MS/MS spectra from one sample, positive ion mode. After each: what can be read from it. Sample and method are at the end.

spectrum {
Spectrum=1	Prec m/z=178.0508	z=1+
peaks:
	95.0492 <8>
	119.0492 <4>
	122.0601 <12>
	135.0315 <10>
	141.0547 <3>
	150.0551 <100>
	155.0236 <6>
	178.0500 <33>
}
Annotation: Neutral losses: CO to 150.0551. Candidate ion formulas, none certain: C9H8NO3+ (76% of fragment height). If C9H8NO3+: assigned ions: 150.0551 C8H8NO2+, 122.0601 C7H8NO+, 119.0492 C8H7O+, 95.0492 C6H7O+. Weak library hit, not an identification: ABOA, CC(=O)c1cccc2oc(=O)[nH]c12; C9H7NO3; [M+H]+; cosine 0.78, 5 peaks. Retention 127 s.

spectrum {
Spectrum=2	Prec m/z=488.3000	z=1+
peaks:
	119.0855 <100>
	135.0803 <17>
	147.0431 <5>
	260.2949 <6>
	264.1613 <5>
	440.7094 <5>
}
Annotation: Tentative composition C28H42NO6+. Estimated probability 0.71. Retention 290 s.
Peaks:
  m/z 147.0431 C9H7O2+
  m/z 135.0803 C9H11O+
  m/z 119.0855 C9H11+

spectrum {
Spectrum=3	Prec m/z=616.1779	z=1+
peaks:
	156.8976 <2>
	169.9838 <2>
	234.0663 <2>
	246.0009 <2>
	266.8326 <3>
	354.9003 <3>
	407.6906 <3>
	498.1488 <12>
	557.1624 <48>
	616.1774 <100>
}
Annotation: Candidate ion formulas, none certain: C28H30N3O13+ (70% of fragment height). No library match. Retention 298 s.

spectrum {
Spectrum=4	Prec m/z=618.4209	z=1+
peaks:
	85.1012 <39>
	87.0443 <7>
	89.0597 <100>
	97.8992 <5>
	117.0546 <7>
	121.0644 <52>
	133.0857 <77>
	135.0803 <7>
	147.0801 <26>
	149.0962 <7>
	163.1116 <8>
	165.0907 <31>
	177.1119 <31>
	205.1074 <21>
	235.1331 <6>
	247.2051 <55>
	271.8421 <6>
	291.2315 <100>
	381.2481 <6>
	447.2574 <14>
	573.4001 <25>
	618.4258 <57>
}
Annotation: Neutral losses: CH3NO to 573.4001. Candidate ion formulas, none certain: C32H60NO10+ (98% of fragment height). If C32H60NO10+: peaks explained: 573.4001 C31H57O9+, 447.2574 C22H39O9+, 381.2481 C18H37O8+, 291.2315 C19H31O2+, 247.2051 C17H27O+, 235.1331 C14H19O3+, 205.1074 C9H17O5+, 177.1119 C8H17O4+, 165.0907 C10H13O2+, 163.1116 C11H15O+, 149.0962 C10H13O+, 147.0801 C10H11O+, 135.0803 C9H11O+, 133.0857 C6H13O3+, 121.0644 C8H9O+, 117.0546 C5H9O3+, 89.0597 C4H9O2+, 87.0443 C4H7O2+, 85.1012 C6H13+. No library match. Retention 331 s.

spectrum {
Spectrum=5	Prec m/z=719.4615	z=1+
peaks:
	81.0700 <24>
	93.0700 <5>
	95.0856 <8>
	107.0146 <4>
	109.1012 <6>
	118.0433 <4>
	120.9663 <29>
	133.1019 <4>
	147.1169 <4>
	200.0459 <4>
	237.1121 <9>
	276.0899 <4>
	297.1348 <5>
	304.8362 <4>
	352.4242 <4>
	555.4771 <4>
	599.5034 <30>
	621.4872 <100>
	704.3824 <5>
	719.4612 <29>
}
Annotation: Tentative composition C39H69NaO8P+. Estimated probability 0.67. Retention 348 s.
Peaks:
  m/z 719.4612 C39H69NaO8P+ (precursor)
  m/z 621.4872 C39H66NaO4+ loss of H3PO4
  m/z 599.5034 C37H68NaO4+
  m/z 237.1121 C13H17O4+
  m/z 147.1169 C11H15+
  m/z 109.1012 C8H13+
  m/z 95.0856 C7H11+
  m/z 93.0700 C7H9+
  m/z 81.0700 C6H9+

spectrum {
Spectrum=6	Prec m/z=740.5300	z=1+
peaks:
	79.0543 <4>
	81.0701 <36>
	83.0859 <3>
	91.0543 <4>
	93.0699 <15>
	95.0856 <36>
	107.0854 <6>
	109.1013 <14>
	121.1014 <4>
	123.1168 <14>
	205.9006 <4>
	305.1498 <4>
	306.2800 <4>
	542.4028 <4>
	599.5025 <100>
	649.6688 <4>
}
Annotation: Candidate ion formulas, none certain: C41H74NO10+ (89% of fragment height); C39H75NNaO10+ (92% of fragment height). Top candidate: [M+H]+ of C41H73NO10. If C41H74NO10+: assigned ions: 599.5025 C39H67O4+, 123.1168 C9H15+, 121.1014 C9H13+, 109.1013 C8H13+, 107.0854 C8H11+, 95.0856 C7H11+, 93.0699 C7H9+, 81.0701 C6H9+. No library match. Retention 362 s.

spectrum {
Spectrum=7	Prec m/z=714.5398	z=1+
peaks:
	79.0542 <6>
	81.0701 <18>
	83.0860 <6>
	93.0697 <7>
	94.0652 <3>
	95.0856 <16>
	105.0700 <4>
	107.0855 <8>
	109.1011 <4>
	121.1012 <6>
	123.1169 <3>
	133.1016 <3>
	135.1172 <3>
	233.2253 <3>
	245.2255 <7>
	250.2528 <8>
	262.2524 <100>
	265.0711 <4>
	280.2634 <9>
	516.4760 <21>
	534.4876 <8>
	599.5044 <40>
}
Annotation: By mass alone: 121.1012 C9H13+, 107.0855 C8H11+, 95.0856 C7H11+, 93.0697 C7H9+, 83.0860 C6H11+, 81.0701 C6H9+, 79.0542 C6H7+. Candidate ion formulas, none certain: C40H77NO7P+ (100% of fragment height). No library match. Retention 378 s.

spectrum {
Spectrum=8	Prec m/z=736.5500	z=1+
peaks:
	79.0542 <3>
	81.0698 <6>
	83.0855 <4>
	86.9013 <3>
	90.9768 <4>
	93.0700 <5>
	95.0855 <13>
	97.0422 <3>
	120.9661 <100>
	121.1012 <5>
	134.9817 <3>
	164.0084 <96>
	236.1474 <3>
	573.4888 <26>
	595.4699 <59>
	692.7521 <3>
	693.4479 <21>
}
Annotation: By mass alone: 95.0855 C7H11+, 81.0698 C6H9+. No formula scored well. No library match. Retention 461 s.

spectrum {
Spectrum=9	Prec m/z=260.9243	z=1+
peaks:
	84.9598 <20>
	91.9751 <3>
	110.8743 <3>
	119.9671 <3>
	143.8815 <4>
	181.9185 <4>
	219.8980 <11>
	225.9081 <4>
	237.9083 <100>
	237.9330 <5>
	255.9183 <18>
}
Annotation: Likely inorganic or metal-containing ion. Estimated probability 0.80. Retention 474 s.

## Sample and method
Source: Zea mays, Bacillus subtilis
MS platform: Q-Exactive
Preparation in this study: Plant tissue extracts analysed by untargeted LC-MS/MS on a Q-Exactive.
Run details: time: time point T4; material: root
Study: Corn Time Laps II
Keywords: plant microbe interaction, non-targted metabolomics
